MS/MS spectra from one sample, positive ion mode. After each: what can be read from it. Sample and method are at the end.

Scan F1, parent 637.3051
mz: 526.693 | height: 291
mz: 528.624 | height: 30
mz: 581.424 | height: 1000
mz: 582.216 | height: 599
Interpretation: Tentative composition C33H51O8P2+. Another ion of the same compound would help confirm this. Much of the strong signal is not assigned to this ion. RT = 7.8 min

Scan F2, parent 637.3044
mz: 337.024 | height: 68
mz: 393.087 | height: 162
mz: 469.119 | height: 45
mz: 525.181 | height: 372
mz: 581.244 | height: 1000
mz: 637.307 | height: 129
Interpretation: Tentative composition C33H51O8P2+. Another ion of the same compound would help confirm this. RT = 7.9 min.
Peaks:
637.307 C33H51O8P2+ (precursor)
581.244 C29H43O8P2+ (loss of C4H8)
525.181 C25H35O8P2+ (loss of C8H16)
469.119 C21H27O8P2+ (loss of C12H24)
393.087 C15H23O8P2+
337.024 C11H15O8P2+

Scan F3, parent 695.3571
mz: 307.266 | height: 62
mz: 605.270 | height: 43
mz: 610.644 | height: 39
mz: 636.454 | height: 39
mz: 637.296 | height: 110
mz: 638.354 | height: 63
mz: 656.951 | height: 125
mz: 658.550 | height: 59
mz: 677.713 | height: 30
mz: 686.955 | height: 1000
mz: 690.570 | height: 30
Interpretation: Tentative composition C35H57N2O8P2+. Another ion of the same compound would help confirm this. Much of the strong signal is not assigned to this ion. RT = 8.0 min

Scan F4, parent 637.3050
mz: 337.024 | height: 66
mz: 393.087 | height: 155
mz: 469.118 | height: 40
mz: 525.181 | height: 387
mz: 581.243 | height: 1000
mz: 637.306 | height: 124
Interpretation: Tentative composition C33H51O8P2+. Another ion of the same compound would help confirm this. RT = 8.1 min.
Peaks:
637.306 C33H51O8P2+ (precursor)
581.243 C29H43O8P2+ (loss of C4H8)
525.181 C25H35O8P2+ (loss of C8H16)
469.118 C21H27O8P2+ (loss of C12H24)
393.087 C15H23O8P2+
337.024 C11H15O8P2+

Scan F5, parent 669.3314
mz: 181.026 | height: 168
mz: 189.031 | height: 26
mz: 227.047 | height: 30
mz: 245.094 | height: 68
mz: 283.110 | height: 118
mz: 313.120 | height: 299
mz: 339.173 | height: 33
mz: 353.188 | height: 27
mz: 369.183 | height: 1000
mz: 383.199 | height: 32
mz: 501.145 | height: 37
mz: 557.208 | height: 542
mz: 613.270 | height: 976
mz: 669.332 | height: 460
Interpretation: Losses from the precursor: C4H8 to 613.270. Candidate ion formulas, none certain: C34H55O9P2+ (score 0.17, explains 100%). RT = 8.1 min

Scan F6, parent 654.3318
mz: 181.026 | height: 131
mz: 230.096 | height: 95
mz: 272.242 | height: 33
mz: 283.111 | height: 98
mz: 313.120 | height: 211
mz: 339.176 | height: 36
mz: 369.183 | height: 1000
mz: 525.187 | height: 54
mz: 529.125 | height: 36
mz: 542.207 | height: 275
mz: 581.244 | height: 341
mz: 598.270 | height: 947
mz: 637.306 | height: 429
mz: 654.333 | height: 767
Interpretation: Tentative composition C33H54NO8P2+. This spectrum alone may not be enough to confirm it. RT = 8.2 min.
Peaks:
654.333 C33H54NO8P2+ (precursor)
637.306 C33H51O8P2+ (loss of NH3)
598.270 C29H46NO8P2+ (loss of C4H8)
581.244 C29H43O8P2+ (loss of C4H11N)
542.207 C25H38NO8P2+ (loss of C8H16)
369.183 C19H30O5P+
313.120 C15H22O5P+
283.111 C21H15O+
230.096 C17H12N+
181.026 C5H10O5P+

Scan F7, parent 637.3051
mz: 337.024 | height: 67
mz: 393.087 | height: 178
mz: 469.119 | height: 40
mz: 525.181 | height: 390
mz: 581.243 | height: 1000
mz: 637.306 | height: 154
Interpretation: Losses from the precursor: C4H8 to 581.243. Candidate ion formulas, none certain: C29H49O15+ (score 0.72, explains 93%). If right, neutral C29H48O15, [M+H]+. If C29H49O15+: main product ions: 581.243 C25H41O15+, 525.181 C21H33O15+, 393.087 C11H21O15+, 337.024 C7H13O15+. RT = 8.3 min

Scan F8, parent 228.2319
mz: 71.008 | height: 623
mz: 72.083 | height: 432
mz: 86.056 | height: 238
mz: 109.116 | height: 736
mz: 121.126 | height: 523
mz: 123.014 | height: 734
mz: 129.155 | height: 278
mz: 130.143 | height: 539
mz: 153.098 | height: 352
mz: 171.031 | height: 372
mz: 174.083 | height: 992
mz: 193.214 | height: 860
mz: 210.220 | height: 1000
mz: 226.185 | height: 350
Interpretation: Tentative composition C14H30NO+. This scan alone may not settle the call. Much of the strong signal is not assigned to this ion. RT = 8.3 min

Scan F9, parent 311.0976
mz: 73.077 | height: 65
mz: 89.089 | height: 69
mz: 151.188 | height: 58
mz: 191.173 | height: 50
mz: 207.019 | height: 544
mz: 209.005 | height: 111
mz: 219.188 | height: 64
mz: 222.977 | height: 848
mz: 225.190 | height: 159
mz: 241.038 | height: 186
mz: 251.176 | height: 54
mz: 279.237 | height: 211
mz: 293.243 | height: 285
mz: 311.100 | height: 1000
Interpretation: Reads as siloxane background ion. This scan alone may not settle the call. RT = 8.3 min

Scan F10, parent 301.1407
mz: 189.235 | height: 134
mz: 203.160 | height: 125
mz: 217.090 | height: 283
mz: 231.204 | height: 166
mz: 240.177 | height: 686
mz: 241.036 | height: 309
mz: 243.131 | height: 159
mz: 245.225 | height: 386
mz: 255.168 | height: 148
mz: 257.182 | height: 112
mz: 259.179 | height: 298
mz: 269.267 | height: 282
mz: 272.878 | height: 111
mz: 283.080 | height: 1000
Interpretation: The ion is C16H22NaO4+. Another ion of the same compound would help confirm this. RT = 8.4 min

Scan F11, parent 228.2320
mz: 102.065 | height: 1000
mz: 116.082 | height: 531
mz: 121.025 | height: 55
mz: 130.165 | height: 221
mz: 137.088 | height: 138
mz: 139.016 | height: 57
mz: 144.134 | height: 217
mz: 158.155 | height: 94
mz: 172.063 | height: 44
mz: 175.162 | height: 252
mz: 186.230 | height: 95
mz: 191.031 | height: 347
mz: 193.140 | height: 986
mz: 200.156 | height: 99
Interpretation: Tentative composition C14H30NO+. This scan alone may not settle the call. Much of the strong signal is not assigned to this ion. RT = 8.5 min

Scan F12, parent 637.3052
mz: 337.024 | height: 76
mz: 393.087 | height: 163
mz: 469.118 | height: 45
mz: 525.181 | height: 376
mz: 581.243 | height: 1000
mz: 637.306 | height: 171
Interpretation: Losses from the precursor: C4H8 to 581.243. Candidate ion formulas, none certain: C29H49O15+ (score 0.78, explains 96%). If right, neutral C29H48O15, [M+H]+. If C29H49O15+: fragments: 581.243 C25H41O15+, 525.181 C21H33O15+, 469.118 C17H25O15+, 393.087 C11H21O15+, 337.024 C7H13O15+. RT = 8.5 min

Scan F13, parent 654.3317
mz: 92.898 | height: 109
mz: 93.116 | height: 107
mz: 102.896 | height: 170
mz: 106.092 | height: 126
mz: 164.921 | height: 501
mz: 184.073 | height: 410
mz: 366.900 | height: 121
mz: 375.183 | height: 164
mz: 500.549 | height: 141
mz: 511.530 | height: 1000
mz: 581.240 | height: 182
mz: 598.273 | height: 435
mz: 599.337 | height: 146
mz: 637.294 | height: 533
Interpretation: Tentative composition C33H54NO8P2+. This spectrum alone may not be enough to confirm it. RT = 8.5 min

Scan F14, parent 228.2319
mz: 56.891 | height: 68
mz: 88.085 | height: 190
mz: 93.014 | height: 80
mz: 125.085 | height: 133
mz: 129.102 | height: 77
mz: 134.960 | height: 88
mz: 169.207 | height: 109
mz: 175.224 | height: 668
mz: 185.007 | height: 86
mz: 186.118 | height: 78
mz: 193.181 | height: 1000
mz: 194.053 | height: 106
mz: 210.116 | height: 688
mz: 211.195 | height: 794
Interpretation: Tentative composition C14H30NO+. This scan alone may not settle the call. RT = 9.0 min

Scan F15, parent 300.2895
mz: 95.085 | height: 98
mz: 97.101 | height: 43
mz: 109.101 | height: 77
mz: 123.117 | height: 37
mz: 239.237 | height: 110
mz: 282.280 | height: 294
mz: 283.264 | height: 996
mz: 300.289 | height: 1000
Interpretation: Likely Palmitoylethanolamide, CCCCCCCCCCCCCCCC(=O)NCCO or a close isomer (C18H37NO2, [M+H]+). Class: Organonitrogen compounds. RT = 9.0 min.
Peaks:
300.289 C18H38NO2+ (precursor)
283.264 C18H35O2+ (loss of NH3)
282.280 C18H36NO+ (loss of H2O)
239.237 C16H31O+ (loss of C2H7NO)
109.101 C8H13+ (loss of C10H25NO2)
97.101 C7H13+
95.085 C7H11+
Ranked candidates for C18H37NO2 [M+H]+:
Palmitoylethanolamide, CCCCCCCCCCCCCCCC(=O)NCCO: 0.74
2-aminoethyl hexadecanoate, CCCCCCCCCCCCCCCC(=O)OCCN: 0.04
not listed: 0.22

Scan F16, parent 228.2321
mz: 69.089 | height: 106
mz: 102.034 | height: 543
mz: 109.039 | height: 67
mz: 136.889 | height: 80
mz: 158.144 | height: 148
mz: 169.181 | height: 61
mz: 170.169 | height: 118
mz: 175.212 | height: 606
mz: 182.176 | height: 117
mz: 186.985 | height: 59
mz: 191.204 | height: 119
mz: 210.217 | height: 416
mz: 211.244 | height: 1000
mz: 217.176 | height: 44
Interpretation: Tentative composition C14H30NO+. This scan alone may not settle the call. RT = 9.2 min

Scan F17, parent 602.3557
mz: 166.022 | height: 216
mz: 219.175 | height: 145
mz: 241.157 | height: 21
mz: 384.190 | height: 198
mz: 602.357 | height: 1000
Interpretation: [M+Na]+ of C34H49N3O5, probably Cn1c(=O)n(Cc2cc(C(C)(C)C)c(O)c(C(C)(C)C)c2)c(=O)n(Cc2cc(C(C)(C)C)c(O)c(C(C)(C)C)c2)c1=O. Class: Benzene and substituted derivatives. RT = 9.3 min.
Peaks:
602.357 C34H49N3NaO5+ (precursor)
384.190 C19H27N3NaO4+
241.157 C15H22NaO+
219.175 C15H23O+ from *Cc1cc(C(C)(C)C)c(O)c(C(C)(C)C)c1
166.022 C4H5N3NaO3+
Ranked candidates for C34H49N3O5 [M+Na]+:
Cn1c(=O)n(Cc2cc(C(C)(C)C)c(O)c(C(C)(C)C)c2)c(=O)n(Cc2cc(C(C)(C)C)c(O)c(C(C)(C)C)c2)c1=O: 0.77
not listed: 0.23

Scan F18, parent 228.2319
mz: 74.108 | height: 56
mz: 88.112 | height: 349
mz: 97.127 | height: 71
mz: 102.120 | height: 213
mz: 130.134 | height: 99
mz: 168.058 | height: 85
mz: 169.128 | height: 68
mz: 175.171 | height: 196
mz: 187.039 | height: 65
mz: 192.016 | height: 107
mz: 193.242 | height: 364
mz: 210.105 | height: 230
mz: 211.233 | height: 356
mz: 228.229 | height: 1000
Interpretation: Low-mass fragments fit 88.112 C5H14N+. RT = 9.5 min

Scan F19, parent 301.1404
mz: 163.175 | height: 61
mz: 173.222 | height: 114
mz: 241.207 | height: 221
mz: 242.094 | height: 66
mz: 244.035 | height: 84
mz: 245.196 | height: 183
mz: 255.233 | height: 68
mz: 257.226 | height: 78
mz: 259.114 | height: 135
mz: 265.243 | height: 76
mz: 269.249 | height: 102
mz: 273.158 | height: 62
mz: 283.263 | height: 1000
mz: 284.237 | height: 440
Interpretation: Tentative composition C16H22NaO4+. Another ion of the same compound would help confirm this. RT = 9.5 min

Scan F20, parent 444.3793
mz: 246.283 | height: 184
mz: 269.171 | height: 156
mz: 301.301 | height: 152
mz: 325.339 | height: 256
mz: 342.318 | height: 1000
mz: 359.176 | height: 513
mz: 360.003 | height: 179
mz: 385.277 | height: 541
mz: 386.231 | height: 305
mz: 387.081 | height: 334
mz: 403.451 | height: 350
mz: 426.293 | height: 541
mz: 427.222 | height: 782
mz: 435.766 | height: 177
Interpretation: Tentative composition C24H50N3O4+. This scan alone may not settle the call. Much of the strong signal is not assigned to this ion. RT = 9.9 min

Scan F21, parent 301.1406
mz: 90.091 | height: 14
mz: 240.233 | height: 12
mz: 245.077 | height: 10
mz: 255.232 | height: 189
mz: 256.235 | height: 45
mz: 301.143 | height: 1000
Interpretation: Tentative composition C16H22NaO4+. This scan alone may not settle the call. RT = 9.9 min

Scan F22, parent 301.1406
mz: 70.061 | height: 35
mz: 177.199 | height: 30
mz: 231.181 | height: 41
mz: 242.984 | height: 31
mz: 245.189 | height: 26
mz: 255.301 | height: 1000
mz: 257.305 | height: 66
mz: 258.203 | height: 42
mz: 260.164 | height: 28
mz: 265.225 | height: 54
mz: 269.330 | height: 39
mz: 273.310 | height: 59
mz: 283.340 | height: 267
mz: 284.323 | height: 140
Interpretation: Tentative composition C16H22NaO4+. This scan alone may not settle the call. RT = 9.9 min

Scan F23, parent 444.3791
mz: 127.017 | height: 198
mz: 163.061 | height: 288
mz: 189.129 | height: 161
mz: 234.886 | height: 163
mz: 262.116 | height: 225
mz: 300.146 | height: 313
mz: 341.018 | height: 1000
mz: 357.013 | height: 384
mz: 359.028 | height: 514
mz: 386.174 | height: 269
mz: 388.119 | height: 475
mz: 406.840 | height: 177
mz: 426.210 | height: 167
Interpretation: Reads as siloxane background ion. This scan alone may not settle the call. RT = 10.3 min

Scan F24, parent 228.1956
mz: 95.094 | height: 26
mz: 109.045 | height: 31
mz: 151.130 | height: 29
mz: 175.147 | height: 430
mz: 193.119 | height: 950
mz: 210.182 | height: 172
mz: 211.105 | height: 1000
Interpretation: The ion is C13H26NO2+. This scan alone may not settle the call. Much of the strong signal is not assigned to this ion. RT = 10.3 min

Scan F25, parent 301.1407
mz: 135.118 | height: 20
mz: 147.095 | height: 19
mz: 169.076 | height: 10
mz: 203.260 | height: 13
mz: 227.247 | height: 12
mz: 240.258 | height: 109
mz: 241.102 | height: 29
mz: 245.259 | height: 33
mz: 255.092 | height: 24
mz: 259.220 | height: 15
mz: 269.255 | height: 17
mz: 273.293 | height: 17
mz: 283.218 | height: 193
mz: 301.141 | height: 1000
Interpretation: The ion is C16H22NaO4+. Another ion of the same compound would help confirm this. RT = 10.4 min

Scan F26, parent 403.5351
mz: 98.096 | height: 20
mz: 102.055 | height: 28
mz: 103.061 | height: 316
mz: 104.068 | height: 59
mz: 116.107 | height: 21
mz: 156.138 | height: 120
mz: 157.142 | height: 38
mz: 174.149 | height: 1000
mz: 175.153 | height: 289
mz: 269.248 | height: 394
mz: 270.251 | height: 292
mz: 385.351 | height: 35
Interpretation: Low-mass fragments fit 174.149 C9H20NO2+, 156.138 C9H18NO+. RT = 10.4 min

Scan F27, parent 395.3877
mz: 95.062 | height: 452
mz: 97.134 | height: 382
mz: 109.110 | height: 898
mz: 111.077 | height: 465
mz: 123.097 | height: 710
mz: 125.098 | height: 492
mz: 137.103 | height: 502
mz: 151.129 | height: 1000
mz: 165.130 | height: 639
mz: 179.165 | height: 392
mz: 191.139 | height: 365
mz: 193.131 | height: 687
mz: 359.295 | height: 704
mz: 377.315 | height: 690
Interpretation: The ion is C26H51O2+. This scan alone may not settle the call. Much of the strong signal is not assigned to this ion. RT = 10.5 min

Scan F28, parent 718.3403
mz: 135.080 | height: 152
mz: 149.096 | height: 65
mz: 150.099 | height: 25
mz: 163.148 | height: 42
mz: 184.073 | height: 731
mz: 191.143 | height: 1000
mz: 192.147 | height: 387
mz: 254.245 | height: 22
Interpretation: Low-mass fragments fit 149.096 C10H13O+, 135.080 C9H11O+. RT = 10.7 min

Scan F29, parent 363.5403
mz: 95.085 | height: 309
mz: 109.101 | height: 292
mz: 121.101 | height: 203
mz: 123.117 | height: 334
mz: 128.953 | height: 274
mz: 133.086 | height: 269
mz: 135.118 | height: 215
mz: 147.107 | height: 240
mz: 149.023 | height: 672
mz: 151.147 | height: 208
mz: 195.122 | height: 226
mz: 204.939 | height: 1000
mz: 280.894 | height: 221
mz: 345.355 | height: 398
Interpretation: Low-mass fragments fit 133.086 C6H13O3+, 123.117 C9H15+, 109.101 C8H13+, 95.085 C7H11+. RT = 10.7 min

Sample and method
Organism: Homo sapiens
Instrument: LTQ Velos ETD
Clinical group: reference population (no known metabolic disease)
Material: cerebrospinal fluid
Method: lipidomics LC-MS/MS positive mode
Title: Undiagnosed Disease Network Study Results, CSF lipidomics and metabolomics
